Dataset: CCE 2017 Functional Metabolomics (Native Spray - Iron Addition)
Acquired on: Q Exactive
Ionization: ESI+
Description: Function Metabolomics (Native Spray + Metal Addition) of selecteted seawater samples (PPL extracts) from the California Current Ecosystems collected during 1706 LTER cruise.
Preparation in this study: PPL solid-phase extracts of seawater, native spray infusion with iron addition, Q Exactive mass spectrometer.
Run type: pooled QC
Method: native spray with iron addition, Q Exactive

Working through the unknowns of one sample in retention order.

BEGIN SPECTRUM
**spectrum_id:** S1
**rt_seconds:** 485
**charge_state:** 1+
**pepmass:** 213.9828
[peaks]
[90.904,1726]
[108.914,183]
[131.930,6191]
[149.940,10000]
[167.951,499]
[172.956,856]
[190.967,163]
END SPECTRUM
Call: Reads as inorganic or metal-containing ion.

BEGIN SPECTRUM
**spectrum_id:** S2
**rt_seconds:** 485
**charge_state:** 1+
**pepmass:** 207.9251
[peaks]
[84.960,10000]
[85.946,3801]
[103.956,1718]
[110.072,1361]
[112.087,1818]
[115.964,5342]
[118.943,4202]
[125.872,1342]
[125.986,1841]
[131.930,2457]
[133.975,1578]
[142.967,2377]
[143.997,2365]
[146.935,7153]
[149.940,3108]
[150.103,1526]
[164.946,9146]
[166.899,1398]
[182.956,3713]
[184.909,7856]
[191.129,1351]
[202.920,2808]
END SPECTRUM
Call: Reads as inorganic or metal-containing ion.

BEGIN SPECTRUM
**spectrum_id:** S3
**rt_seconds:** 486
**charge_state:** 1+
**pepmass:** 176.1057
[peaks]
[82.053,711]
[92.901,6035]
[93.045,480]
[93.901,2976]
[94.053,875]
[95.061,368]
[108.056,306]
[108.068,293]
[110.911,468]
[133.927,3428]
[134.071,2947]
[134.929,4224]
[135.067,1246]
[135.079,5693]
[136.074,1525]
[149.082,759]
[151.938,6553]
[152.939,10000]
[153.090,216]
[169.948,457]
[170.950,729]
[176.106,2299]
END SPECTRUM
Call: Fragments with one fitting formula: 149.082 C7H9N4+, 135.067 C6H7N4+, 134.071 C7H8N3+.

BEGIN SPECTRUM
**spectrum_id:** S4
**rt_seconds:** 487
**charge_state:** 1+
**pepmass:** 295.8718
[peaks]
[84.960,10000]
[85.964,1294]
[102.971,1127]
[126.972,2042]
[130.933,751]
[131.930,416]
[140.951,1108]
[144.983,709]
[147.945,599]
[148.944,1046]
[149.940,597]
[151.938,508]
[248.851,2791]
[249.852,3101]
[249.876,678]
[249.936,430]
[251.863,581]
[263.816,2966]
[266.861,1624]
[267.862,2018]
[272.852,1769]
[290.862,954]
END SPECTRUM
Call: Reads as inorganic or metal-containing ion.

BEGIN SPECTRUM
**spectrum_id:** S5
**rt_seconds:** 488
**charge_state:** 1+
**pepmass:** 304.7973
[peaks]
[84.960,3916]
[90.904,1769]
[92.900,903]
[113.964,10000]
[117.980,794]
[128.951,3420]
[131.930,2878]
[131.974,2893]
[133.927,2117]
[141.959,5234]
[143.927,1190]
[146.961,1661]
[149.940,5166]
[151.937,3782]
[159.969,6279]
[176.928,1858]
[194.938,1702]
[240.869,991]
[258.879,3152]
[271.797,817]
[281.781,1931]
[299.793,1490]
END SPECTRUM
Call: Reads as inorganic or metal-containing ion.

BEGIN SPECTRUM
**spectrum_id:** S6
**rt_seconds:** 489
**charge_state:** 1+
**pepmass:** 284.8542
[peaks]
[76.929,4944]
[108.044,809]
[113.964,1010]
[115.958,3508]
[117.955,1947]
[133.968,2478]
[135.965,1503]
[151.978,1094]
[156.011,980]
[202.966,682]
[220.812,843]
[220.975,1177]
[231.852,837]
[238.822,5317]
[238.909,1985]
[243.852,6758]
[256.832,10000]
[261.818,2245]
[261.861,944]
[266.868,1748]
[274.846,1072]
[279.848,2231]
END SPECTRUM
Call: Reads as inorganic or metal-containing ion.

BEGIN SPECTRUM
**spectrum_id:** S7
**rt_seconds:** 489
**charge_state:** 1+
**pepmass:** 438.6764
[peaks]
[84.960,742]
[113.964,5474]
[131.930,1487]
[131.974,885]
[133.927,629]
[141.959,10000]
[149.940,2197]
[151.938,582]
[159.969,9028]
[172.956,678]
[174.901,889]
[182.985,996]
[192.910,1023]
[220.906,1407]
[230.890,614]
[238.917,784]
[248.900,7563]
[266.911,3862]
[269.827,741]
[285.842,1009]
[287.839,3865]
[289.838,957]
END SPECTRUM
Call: Reads as inorganic or metal-containing ion.

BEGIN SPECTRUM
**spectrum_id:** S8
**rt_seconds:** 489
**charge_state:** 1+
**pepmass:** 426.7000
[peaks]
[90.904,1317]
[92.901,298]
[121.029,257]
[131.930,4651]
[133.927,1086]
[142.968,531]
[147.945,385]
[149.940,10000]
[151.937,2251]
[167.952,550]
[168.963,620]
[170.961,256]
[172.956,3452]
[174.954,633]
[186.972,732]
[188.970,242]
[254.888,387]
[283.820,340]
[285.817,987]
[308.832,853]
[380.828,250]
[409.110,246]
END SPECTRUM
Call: Reads as inorganic or metal-containing ion.

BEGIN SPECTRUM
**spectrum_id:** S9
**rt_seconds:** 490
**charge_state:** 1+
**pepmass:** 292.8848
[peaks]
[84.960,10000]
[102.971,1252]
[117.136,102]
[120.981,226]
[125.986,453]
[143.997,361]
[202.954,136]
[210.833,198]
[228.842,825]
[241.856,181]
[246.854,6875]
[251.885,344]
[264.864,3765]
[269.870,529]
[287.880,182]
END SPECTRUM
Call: Reads as inorganic or metal-containing ion.

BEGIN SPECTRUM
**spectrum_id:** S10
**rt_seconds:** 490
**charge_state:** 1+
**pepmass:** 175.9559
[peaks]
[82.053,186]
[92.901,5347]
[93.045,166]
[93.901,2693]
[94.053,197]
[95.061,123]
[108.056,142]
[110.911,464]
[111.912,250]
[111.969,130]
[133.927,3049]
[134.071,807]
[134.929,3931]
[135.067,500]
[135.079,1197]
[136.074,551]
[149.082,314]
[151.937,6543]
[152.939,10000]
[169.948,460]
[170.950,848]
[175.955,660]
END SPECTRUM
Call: Reads as inorganic or metal-containing ion.

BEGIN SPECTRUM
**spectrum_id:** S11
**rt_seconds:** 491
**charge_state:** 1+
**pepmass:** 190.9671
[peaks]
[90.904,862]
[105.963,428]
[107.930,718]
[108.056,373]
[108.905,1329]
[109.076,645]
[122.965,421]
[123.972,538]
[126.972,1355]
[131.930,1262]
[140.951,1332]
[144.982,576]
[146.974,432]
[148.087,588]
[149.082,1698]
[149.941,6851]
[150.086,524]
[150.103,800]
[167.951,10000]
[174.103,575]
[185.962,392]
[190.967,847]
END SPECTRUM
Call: Reads as inorganic or metal-containing ion.

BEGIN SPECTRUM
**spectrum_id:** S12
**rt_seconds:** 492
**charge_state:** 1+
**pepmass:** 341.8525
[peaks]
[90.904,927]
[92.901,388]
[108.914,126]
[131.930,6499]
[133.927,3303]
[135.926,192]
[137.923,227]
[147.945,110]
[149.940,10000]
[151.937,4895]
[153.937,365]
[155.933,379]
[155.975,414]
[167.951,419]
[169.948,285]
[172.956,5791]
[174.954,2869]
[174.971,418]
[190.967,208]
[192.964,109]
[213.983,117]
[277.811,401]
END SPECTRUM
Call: Reads as inorganic or metal-containing ion.

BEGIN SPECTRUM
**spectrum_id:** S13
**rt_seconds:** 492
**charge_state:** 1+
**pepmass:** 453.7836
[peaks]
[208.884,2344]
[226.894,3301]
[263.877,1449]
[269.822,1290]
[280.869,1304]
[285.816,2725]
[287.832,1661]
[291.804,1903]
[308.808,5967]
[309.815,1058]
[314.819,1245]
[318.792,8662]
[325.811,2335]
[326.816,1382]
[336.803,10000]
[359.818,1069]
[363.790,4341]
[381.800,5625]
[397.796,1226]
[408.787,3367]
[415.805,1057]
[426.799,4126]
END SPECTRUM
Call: Reads as inorganic or metal-containing ion.

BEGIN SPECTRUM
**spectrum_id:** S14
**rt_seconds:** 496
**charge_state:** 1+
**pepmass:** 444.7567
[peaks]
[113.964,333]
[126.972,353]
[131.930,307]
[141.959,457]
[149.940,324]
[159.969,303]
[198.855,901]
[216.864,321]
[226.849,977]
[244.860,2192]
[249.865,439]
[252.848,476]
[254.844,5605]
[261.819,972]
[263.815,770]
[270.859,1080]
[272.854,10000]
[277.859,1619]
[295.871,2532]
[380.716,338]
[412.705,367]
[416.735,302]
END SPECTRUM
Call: Reads as inorganic or metal-containing ion.

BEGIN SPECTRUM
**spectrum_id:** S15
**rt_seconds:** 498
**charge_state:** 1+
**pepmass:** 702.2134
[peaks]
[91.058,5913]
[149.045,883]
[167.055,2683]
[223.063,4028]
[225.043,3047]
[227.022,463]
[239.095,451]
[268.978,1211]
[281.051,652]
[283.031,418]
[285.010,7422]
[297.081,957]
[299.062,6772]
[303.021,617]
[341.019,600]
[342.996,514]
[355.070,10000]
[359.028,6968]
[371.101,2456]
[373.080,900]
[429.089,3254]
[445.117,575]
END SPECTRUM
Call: Reads as siloxane background ion.

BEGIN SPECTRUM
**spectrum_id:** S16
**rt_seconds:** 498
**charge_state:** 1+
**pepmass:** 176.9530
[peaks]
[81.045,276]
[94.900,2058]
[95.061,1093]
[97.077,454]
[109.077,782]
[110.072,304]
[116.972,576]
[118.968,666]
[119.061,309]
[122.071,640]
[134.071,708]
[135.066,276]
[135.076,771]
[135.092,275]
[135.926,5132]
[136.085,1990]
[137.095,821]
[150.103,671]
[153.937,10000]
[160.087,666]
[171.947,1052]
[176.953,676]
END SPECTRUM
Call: Reads as inorganic or metal-containing ion. This scan alone may not settle the call.

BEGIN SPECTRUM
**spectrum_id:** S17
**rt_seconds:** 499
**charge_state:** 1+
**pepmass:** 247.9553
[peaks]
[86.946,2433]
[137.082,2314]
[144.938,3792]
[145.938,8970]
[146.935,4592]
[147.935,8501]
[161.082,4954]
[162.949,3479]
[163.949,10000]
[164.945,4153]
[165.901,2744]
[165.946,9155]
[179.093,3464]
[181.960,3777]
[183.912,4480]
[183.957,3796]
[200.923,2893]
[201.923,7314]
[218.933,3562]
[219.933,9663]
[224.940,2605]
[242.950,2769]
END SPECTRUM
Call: Reads as inorganic or metal-containing ion.

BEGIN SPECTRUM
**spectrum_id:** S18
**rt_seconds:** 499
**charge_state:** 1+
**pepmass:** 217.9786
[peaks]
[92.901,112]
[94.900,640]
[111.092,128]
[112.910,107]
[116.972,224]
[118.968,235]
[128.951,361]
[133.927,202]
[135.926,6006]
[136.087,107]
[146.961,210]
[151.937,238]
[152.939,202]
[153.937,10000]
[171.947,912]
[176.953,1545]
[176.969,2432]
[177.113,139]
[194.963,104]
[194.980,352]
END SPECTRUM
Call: Reads as inorganic or metal-containing ion.

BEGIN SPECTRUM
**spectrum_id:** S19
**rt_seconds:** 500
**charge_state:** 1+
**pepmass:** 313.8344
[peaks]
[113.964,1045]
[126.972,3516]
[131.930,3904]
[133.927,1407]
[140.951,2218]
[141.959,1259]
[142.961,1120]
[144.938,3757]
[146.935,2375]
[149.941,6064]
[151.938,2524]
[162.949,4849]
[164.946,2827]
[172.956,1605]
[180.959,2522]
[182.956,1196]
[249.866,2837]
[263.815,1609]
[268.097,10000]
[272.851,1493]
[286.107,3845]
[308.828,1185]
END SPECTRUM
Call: Reads as inorganic or metal-containing ion.

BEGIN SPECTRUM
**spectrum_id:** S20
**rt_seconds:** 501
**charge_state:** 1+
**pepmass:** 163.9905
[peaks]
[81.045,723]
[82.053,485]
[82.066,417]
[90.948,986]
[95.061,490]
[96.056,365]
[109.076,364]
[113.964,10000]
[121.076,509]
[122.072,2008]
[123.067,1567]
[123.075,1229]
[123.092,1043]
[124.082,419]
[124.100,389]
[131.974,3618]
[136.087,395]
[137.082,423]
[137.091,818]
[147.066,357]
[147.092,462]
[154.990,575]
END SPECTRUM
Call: Probably not a sample metabolite as such: chromium adduct ion, CrC4H9O2Na+.

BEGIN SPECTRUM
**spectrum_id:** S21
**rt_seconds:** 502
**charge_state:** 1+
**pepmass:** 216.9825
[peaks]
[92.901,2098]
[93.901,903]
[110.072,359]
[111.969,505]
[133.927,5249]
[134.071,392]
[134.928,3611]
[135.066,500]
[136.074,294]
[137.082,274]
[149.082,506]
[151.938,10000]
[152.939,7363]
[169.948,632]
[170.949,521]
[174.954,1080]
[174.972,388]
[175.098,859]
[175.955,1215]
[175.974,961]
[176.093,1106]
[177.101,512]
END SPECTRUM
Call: Reads as inorganic or metal-containing ion.

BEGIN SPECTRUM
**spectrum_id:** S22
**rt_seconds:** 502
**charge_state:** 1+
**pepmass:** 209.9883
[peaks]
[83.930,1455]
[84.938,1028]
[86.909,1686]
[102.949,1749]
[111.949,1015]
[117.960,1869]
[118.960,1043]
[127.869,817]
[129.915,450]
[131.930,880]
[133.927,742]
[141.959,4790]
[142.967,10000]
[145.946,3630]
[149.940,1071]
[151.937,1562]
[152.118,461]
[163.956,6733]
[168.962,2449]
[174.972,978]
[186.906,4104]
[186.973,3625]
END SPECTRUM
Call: Reads as inorganic or metal-containing ion.
